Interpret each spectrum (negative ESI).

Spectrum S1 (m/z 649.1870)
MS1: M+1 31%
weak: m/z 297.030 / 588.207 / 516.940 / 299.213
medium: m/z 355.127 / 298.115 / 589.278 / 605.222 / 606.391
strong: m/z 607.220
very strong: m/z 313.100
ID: Ranked ion formulas (unconfirmed): C29H33N2O15- 0.14. Eluted at 52.6 min. Collision energy 35.

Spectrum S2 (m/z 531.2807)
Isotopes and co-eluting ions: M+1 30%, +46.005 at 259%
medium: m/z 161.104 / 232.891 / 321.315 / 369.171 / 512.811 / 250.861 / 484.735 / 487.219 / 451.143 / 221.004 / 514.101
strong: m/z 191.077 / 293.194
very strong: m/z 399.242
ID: Best ion formula, uncertain: C26H43O11-. Another ion of the same compound would help confirm this. Eluted at 54.8 min. Collision energy 35.

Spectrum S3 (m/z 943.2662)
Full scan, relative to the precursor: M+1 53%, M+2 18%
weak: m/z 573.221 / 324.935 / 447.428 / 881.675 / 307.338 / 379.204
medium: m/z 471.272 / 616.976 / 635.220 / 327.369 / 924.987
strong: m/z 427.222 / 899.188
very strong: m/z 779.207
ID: Best ion formula, uncertain: C48H47O20-. This scan alone may not settle the call. Estimated probability 0.77. Eluted at 58.5 min. Collision energy 35.
Peak formulas, by exact mass: 779.207 C35H39O20-

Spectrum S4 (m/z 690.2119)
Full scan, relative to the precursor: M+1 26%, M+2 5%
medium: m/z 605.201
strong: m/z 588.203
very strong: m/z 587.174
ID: Best ion formula, uncertain: C33H37O16-. The selected precursor is its M+1 isotope peak. Eluted at 58.7 min. Collision energy 35.

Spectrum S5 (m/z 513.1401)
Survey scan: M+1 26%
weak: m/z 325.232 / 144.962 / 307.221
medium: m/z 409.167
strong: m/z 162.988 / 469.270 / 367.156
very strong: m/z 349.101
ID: The ion is C26H25O11-. This scan alone may not settle the call. Some main peaks are unassigned, so the spectrum may be mixed. Eluted at 58.9 min. Collision energy 35.

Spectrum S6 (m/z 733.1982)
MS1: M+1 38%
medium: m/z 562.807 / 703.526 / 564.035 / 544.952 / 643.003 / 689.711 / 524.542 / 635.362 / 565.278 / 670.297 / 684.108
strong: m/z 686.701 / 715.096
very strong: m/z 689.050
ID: Best ion formula, uncertain: C34H37O18-. Some main peaks are unassigned, so the spectrum may be mixed. Eluted at 59.0 min. Collision energy 35.

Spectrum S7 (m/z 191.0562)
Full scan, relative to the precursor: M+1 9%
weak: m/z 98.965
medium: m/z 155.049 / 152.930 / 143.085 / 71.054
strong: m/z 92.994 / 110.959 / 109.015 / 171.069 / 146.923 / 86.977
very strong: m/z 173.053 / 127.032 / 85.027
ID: Best ion formula, uncertain: C7H11O6-. Some main peaks are unassigned, so the spectrum may be mixed. Eluted at 62.2 min. Collision energy 35.

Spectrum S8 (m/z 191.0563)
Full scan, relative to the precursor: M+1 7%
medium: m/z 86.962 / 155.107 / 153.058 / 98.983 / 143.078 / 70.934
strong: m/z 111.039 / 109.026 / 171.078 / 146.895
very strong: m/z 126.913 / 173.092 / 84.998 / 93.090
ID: Best ion formula, uncertain: C7H11O6-. Some main peaks are unassigned, so the spectrum may be mixed. Eluted at 63.0 min. Collision energy 35.

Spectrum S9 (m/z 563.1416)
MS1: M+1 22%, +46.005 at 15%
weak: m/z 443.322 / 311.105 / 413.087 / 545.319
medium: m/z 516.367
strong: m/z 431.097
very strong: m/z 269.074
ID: Best ion formula, uncertain: C26H27O14-. This scan alone may not settle the call. Some main peaks are unassigned, so the spectrum may be mixed. Eluted at 63.0 min. Collision energy 35.

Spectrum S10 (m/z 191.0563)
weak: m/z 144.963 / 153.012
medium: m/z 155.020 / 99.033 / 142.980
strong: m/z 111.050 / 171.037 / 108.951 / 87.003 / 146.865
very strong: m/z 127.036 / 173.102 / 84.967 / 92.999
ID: Best ion formula, uncertain: C7H11O6-. Some main peaks are unassigned, so the spectrum may be mixed. Eluted at 63.7 min. Collision energy 35.

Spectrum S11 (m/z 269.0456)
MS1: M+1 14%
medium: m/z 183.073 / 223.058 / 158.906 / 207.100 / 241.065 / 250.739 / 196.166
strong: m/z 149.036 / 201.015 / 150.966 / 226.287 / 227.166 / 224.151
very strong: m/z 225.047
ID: The ion is C15H9O5-. This scan alone may not settle the call. Some main peaks are unassigned, so the spectrum may be mixed. Eluted at 64.9 min. Collision energy 35.

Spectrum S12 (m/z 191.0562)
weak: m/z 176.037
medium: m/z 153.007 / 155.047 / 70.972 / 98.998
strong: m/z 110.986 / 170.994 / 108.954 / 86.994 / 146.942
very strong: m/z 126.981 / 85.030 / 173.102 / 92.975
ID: Best ion formula, uncertain: C7H11O6-. Some main peaks are unassigned, so the spectrum may be mixed. Eluted at 65.0 min. Collision energy 35.

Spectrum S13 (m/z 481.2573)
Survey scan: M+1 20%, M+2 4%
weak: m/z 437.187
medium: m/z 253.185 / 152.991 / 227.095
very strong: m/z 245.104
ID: Ranked ion formulas (unconfirmed): C23H38N4O5P- 0.36. Eluted at 65.9 min. Collision energy 35.

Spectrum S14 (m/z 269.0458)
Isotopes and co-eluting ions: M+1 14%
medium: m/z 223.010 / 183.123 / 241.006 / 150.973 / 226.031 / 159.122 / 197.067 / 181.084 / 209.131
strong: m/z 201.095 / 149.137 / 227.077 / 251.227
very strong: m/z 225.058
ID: Best ion formula, uncertain: C15H9O5-. Eluted at 66.0 min. Collision energy 35.

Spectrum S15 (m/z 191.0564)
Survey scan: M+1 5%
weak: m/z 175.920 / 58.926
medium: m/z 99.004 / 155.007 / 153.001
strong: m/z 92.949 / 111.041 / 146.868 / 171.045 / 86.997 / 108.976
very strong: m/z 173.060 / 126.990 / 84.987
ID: Best ion formula, uncertain: C7H11O6-. This scan alone may not settle the call. Some main peaks are unassigned, so the spectrum may be mixed. Eluted at 66.0 min. Collision energy 35.

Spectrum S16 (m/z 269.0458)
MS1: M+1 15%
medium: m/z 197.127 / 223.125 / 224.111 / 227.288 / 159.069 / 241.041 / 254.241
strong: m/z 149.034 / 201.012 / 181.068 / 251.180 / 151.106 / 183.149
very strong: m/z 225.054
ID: Best ion formula, uncertain: C15H9O5-. Eluted at 67.0 min. Collision energy 35.

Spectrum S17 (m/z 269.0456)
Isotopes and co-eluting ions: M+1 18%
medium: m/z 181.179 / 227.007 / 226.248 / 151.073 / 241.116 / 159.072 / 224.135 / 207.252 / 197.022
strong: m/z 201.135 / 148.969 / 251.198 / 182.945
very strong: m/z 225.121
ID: Best ion formula, uncertain: C15H9O5-. Some main peaks are unassigned, so the spectrum may be mixed. Eluted at 67.9 min. Collision energy 35.

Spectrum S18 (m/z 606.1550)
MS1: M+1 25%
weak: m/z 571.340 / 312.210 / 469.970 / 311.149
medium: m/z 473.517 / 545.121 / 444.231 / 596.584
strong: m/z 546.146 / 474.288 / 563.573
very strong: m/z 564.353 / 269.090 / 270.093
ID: Best ion formula, uncertain: C28H29O15-. The selected precursor is its M+1 isotope peak. Eluted at 68.2 min. Collision energy 35.

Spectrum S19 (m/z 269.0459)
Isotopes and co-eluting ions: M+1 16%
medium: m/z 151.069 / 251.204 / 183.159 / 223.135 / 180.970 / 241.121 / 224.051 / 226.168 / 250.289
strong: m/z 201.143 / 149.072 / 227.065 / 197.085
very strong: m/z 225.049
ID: Best ion formula, uncertain: C15H9O5-. This scan alone may not settle the call. Some main peaks are unassigned, so the spectrum may be mixed. Eluted at 68.4 min. Collision energy 35.

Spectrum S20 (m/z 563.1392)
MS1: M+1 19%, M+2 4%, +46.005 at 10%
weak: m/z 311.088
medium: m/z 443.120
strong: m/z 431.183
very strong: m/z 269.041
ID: Best ion formula, uncertain: C26H27O14-. Eluted at 69.9 min. Collision energy 35.

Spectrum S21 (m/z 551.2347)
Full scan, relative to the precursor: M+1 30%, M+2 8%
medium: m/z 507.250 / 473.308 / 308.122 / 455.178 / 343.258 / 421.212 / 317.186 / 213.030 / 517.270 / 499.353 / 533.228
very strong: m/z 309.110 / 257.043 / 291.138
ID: Ranked ion formulas (unconfirmed): C23H40N2O11P- 0.15. Eluted at 70.3 min. Collision energy 35.

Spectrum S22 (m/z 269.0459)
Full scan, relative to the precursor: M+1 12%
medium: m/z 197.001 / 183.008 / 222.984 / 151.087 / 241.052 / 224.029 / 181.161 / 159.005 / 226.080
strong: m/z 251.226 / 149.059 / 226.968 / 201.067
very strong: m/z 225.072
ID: Best ion formula, uncertain: C15H9O5-. Possibly formed in the source. Some main peaks are unassigned, so the spectrum may be mixed. Eluted at 70.5 min. Collision energy 35.

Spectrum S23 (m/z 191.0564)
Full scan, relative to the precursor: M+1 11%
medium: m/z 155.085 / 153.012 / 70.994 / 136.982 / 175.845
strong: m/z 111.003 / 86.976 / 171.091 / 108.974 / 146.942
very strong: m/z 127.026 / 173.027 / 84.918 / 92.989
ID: Best ion formula, uncertain: C7H11O6-. This scan alone may not settle the call. Some main peaks are unassigned, so the spectrum may be mixed. Eluted at 72.8 min. Collision energy 35.

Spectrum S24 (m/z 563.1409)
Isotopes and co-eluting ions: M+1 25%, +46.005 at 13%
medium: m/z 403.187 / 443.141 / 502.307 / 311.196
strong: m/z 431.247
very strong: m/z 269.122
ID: The ion is C26H27O14-. This scan alone may not settle the call. Eluted at 72.9 min. Collision energy 35.

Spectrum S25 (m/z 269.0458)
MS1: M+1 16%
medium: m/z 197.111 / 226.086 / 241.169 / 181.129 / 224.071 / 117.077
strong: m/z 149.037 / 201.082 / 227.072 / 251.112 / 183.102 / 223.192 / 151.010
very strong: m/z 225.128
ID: Best ion formula, uncertain: C15H9O5-. Possibly formed in the source. Some main peaks are unassigned, so the spectrum may be mixed. Eluted at 73.0 min. Collision energy 35.

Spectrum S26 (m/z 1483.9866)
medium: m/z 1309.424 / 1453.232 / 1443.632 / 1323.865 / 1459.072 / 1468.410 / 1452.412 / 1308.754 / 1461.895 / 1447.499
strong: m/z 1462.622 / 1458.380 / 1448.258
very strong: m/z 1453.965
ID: Best ion formula, uncertain: C81H145O19P2-. Some main peaks are unassigned, so the spectrum may be mixed. Eluted at 77.4 min. Collision energy 35.

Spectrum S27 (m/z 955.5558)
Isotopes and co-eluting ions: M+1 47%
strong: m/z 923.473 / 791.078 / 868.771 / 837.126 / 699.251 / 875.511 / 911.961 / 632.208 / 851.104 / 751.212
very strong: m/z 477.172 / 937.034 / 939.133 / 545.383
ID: Best ion formula, uncertain: C50H84O15P-. Some main peaks are unassigned, so the spectrum may be mixed. Eluted at 78.4 min. Collision energy 35.

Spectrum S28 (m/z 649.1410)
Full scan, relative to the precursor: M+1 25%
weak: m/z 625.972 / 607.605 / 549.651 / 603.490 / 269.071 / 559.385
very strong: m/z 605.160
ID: Ranked ion formulas (unconfirmed): C33H31O10P2- 0.08. Eluted at 78.6 min. Collision energy 35.

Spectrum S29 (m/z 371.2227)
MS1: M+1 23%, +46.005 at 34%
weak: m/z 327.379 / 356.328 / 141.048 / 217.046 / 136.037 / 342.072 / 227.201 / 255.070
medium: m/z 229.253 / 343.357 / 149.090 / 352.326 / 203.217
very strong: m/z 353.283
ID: Best ion formula, uncertain: C23H31O4-. This scan alone may not settle the call. Some main peaks are unassigned, so the spectrum may be mixed. Eluted at 83.3 min. Collision energy 35.

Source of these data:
Listed for the study as a whole: Petroselinum crispum, blank sample
Acquired on: LTQ-FT (Thermo Fisher Scientific)
Sample: treatment: greenhouse grown, 15N labeled; tissue: shoot; organism: Petroselinum crispum
Data set: LC-MS analysis of parsley
